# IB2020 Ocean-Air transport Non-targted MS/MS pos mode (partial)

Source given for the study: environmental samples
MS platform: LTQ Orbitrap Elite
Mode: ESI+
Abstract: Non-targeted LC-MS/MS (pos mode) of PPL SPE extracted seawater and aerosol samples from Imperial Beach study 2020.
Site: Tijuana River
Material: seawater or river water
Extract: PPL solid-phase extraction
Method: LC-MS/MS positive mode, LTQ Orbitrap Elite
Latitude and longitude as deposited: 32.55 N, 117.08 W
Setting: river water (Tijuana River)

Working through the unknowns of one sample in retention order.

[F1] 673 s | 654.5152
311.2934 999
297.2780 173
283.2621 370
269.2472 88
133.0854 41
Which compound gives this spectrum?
Best ion formula, uncertain: C34H72NO10+. (p = 0.54).
Structure candidates for C34H68O10 [M+NH4]+, most likely first: 0.20 CCCCCCCCCCCCCCCCCC(=O)OCCOCCOCCOCCOCCOCCOCCOCCO | 0.80 something else
Peak formulas, by exact mass: 269.2472 = C17H33O2+ | 283.2621 = C18H35O2+ | 297.2780 = C19H37O2+ | 311.2934 = C20H39O2+

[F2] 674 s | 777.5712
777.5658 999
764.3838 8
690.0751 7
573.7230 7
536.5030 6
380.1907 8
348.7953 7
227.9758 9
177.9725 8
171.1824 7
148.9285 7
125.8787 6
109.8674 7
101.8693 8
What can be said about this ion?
Best ion formula, uncertain: C40H82NaO12+. Another ion of the same compound would help confirm this.

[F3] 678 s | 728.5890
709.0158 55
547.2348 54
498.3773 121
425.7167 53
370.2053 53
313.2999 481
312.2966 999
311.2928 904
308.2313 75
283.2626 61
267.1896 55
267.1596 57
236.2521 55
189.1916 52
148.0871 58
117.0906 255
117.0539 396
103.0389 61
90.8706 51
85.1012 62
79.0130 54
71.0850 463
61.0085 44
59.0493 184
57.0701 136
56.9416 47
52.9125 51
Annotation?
Best ion formula, uncertain: C38H82NO11+. A better scan would help confirm this. (p = 0.73).
Peak formulas, by exact mass: 57.0701 = C4H9+ | 59.0493 = C3H7O+ | 71.0850 = C5H11+ | 85.1012 = C6H13+ | 103.0389 = C4H7O3+ | 117.0539 = C5H9O3+ | 117.0906 = C6H13O2+ | 283.2626 = C18H35O2+ | 311.2928 = C20H39O2+ | 370.2053 = C15H32NO9+

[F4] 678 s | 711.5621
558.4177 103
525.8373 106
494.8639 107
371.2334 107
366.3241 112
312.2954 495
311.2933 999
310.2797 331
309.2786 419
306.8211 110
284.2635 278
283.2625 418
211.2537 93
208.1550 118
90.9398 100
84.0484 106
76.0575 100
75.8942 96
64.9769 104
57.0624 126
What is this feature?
Best ion formula, uncertain: C38H79O11+. Another ion of the same compound would help confirm this.

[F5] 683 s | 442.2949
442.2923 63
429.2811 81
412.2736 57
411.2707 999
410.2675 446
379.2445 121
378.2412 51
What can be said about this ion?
Best ion formula, uncertain: C27H40NO4+. Some main peaks are unassigned, so the spectrum may be mixed.

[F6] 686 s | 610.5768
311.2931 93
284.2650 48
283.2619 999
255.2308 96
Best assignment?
Best ion formula, uncertain: C38H76NO4+. (p = 0.82).
Structure candidates for C38H76NO4 [M]+, most likely first: 0.36 bis(2-hexadecanoyloxyethyl)-dimethylazanium, CCCCCCCCCCCCCCCC(=O)OCC[N+](C)(C)CCOC(=O)CCCCCCCCCCCCCCC | 0.64 something else
Peak formulas, by exact mass: 255.2308 = C16H31O2+ | 283.2619 = C18H35O2+ | 311.2931 = C20H39O2+

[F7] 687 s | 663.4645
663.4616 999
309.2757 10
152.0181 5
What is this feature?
C33H68NaO11+; most likely C33H68O11 as [M+Na]+. No structure assigned. Likely class: Organooxygen compounds. Another ion of the same compound would help confirm this. (p = 0.72).
Peak formulas, by exact mass: 309.2757 = C18H38NaO2+ | 663.4616 = C33H68NaO11+ (precursor)

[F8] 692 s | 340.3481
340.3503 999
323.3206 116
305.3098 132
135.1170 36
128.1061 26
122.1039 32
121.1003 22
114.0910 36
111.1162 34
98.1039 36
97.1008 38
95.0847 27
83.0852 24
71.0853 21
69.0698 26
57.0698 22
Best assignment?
Mass differences fit NH3 to 323.3206, H2O + NH3 to 305.3098. Low-mass fragments fit 128.1061 C7H14NO+, 121.1003 C9H13+, 114.0910 C6H12NO+, 111.1162 C8H15+, 97.1008 C7H13+, 95.0847 C7H11+, 83.0852 C6H11+, 71.0853 C5H11+, 69.0698 C5H9+, 57.0698 C4H9+. No confident formula. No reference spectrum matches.

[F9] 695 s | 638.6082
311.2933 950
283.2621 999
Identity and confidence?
Best ion formula, uncertain: C40H80NO4+. (p = 0.84).
Peak formulas, by exact mass: 283.2621 = C18H35O2+ | 311.2933 = C20H39O2+

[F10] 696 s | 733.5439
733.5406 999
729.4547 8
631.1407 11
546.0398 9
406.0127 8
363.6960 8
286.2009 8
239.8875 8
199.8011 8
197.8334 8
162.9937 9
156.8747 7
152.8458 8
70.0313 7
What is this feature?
The ion is C38H78NaO11+. Another ion of the same compound would help confirm this.

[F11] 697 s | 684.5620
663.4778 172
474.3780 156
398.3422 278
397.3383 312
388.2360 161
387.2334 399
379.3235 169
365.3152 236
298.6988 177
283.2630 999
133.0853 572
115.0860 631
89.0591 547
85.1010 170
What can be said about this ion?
Best ion formula, uncertain: C36H78NO10+.

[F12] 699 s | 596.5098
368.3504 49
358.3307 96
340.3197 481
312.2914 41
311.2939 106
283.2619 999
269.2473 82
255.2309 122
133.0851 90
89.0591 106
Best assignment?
Best ion formula, uncertain: C32H70NO8+. (p = 0.67).
Structure candidates for C32H66O8 [M+NH4]+, most likely first: 0.48 CCCCCCCCCCCCCCCCCCOCCOCCOCCOCCOCCOCCOCCO | 0.52 something else
Peak formulas, by exact mass: 255.2309 = C16H31O2+ | 283.2619 = C18H35O2+ | 311.2939 = C20H39O2+

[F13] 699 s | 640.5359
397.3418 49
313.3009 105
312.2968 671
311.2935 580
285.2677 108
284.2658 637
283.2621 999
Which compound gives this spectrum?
Tentatively CCCCCCCCCCCCCCCCCCOCCOCCOCCOCCOCCOCCOCCOCCO or a related isomer (C34H70O9, [M+NH4]+). A better scan would help confirm this. (p = 0.57).
Structure candidates for C34H70O9 [M+NH4]+, most likely first: 0.57 CCCCCCCCCCCCCCCCCCOCCOCCOCCOCCOCCOCCOCCOCCO | 0.43 something else
Peak formulas, by exact mass: 283.2621 = C18H35O2+ | 311.2935 = C20H39O2+

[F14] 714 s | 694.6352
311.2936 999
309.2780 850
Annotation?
Best ion formula, uncertain: C43H84NO5+.
Peak formulas, by exact mass: 309.2780 = C20H37O2+ | 311.2936 = C20H39O2+

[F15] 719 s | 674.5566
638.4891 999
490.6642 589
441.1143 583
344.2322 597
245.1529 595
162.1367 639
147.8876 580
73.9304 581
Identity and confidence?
The ion is C38H76NO8+. A better scan would help confirm this.

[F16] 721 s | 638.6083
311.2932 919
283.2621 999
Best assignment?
Best ion formula, uncertain: C40H80NO4+. (p = 0.89).
Peak formulas, by exact mass: 283.2621 = C18H35O2+ | 311.2932 = C20H39O2+

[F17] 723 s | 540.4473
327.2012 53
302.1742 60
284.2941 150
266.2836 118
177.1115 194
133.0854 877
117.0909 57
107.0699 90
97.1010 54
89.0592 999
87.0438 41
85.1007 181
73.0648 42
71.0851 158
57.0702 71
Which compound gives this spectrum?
Tentatively CCCCCCCCCCCCCCOCCOCCOCCOCCOCCOCCOCCO or a related isomer (C28H58O8, [M+NH4]+). Likely class: Organooxygen compounds. (p = 0.52).
Structure candidates for C28H58O8 [M+NH4]+, most likely first: 0.33 CCCCCCCCCCCCCCOCCOCCOCCOCCOCCOCCOCCO | 0.67 something else
Peak formulas, by exact mass: 57.0702 = C4H9+ | 71.0851 = C5H11+ | 73.0648 = C4H9O+ | 85.1007 = C6H13+ | 87.0438 = C4H7O2+ | 97.1010 = C7H13+ | 107.0699 = C4H11O3+ | 117.0909 = C6H13O2+ | 266.2836 = C18H36N+ | 284.2941 = C18H38NO+

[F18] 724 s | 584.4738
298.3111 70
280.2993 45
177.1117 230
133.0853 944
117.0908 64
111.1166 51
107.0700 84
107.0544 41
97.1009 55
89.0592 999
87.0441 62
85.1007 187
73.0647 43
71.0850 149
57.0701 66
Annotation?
Tentatively CCCCCCCCCCCCCCOCCOCCOCCOCCOCCOCCOCCOCCO or a related isomer (C30H62O9, [M+NH4]+). (p = 0.53).
Structure candidates for C30H62O9 [M+NH4]+, most likely first: 0.35 CCCCCCCCCCCCCCOCCOCCOCCOCCOCCOCCOCCOCCO | 0.65 something else
Peak formulas, by exact mass: 57.0701 = C4H9+ | 71.0850 = C5H11+ | 73.0647 = C4H9O+ | 85.1007 = C6H13+ | 87.0441 = C4H7O2+ | 89.0592 = C4H9O2+ | 97.1009 = C7H13+ | 107.0700 = C4H11O3+ | 111.1166 = C8H15+ | 117.0908 = C6H13O2+ | 133.0853 = C6H13O3+ | 177.1117 = C8H17O4+ | 280.2993 = C19H38N+

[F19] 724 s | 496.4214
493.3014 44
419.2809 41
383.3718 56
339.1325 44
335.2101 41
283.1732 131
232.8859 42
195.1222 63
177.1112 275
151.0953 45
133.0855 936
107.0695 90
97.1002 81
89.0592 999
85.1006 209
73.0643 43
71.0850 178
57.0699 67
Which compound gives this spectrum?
Tentatively 3,6,9,12,15,18-Hexaoxadotriacontan-1-ol, CCCCCCCCCCCCCCOCCOCCOCCOCCOCCOCCO or a related isomer (C26H54O7, [M+NH4]+). Likely class: Organooxygen compounds. (p = 0.52).
Structure candidates for C26H54O7 [M+NH4]+, most likely first: 0.37 3,6,9,12,15,18-Hexaoxadotriacontan-1-ol, CCCCCCCCCCCCCCOCCOCCOCCOCCOCCOCCO | 0.63 something else
Peak formulas, by exact mass: 57.0699 = C4H9+ | 71.0850 = C5H11+ | 73.0643 = C4H9O+ | 85.1006 = C6H13+ | 97.1002 = C7H13+ | 107.0695 = C4H11O3+ | 151.0953 = C6H15O4+ | 195.1222 = C8H19O5+ | 283.1732 = C12H27O7+
